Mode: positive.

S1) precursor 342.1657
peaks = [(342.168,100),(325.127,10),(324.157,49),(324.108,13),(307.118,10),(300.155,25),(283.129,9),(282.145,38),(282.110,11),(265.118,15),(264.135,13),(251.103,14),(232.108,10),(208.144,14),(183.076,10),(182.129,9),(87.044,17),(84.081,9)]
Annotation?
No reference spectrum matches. Formula: undetermined. Losses from the precursor: C2H2O to 300.155, C2H4O2 to 282.145, C3H9NO2 to 251.103. Low-mass fragments fit 87.044 C4H7O2+, 84.081 C5H10N+. It comes off at 668 s.

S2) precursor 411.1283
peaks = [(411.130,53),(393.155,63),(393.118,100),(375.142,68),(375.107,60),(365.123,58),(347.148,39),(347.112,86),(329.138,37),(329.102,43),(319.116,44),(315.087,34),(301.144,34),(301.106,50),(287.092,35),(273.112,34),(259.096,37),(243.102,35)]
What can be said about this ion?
Assigned ions: 393.118 C19H21O9+, 375.107 C19H19O8+, 365.123 C18H21O8+, 347.112 C18H19O7+. C19H23O10+; most likely C19H22O10 as [M+H]+. No structure assigned. (p = 0.89). It comes off at 669 s.

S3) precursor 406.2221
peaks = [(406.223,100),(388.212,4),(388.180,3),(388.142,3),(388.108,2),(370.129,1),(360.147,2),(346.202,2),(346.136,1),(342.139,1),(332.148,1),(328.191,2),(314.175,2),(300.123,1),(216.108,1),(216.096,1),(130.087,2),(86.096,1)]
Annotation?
Fragments: 388.212 C22H30NO5+, 346.202 C20H28NO4+, 328.191 C20H26NO3+, 314.175 C19H24NO3+, 130.087 C6H12NO2+, 86.096 C5H12N+. C22H32NO6+; most likely C22H31NO6 as [M+H]+. No structure assigned. (p = 0.76). It comes off at 671 s.

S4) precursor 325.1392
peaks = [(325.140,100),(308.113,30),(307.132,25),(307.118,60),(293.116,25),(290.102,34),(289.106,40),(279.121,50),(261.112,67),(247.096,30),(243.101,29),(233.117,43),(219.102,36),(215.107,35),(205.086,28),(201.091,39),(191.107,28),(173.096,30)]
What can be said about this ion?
Main product ions: 233.117 C14H17O3+, 219.102 C13H15O3+, 215.107 C14H15O2+, 201.091 C13H13O2+. Ion formula probably C15H21N2O6+. (p = 0.57). It comes off at 671 s.

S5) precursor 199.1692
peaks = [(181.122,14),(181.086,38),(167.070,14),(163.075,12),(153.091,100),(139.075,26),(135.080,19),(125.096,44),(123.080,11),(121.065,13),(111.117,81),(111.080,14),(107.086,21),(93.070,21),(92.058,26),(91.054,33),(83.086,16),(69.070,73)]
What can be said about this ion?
Main product ions: 125.096 C8H13O+, 111.117 C8H15+, 91.054 C7H7+, 69.070 C5H9+. Ion formula C12H23O2+; adduct and structure open. (p = 0.99). It comes off at 670 s.
Chance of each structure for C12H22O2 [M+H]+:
  5-Dodecanolide, CCCCCCCC1CCCC(=O)O1, p=0.18
  none of these, p=0.82

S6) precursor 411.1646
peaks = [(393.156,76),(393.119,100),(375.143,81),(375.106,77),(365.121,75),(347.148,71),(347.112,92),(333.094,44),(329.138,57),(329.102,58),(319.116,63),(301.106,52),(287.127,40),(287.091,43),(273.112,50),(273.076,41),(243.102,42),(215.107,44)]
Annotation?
Assigned ions: 375.143 C20H23O7+, 347.148 C19H23O6+, 347.112 C18H19O7+. C20H27O9+; most likely C20H26O9 as [M+H]+. No structure assigned. (p = 0.88). It comes off at 672 s.

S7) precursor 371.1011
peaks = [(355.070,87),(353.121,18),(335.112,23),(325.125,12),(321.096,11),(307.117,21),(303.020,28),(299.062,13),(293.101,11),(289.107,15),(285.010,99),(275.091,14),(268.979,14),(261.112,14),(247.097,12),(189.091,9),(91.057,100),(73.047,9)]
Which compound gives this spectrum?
Fragment formulas: 355.070 C14H15F3N2NaO2S+, 289.107 C14H19F2O2S+, 91.057 C4H11S+. [M+Na]+ of C15H19F3N2O2S; a weak lead is COC(=O)CCN1CCN(c2cccc(SC(F)(F)F)c2)CC1 or something close to it. (p = 0.54). It comes off at 667 s.

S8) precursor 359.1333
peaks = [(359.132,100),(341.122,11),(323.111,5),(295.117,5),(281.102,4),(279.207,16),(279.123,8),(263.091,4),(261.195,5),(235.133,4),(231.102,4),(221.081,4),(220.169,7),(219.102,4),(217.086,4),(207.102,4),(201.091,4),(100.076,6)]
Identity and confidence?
Assigned ions: 295.117 C15H19O6+, 281.102 C14H17O6+, 279.123 C15H19O5+, 219.102 C13H15O3+. Ion formula probably C16H23O9+. (p = 0.56). It comes off at 666 s.

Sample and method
Source given for the study: environmental samples
Extract: PPL solid-phase extraction
Method: laboratory 24
Material: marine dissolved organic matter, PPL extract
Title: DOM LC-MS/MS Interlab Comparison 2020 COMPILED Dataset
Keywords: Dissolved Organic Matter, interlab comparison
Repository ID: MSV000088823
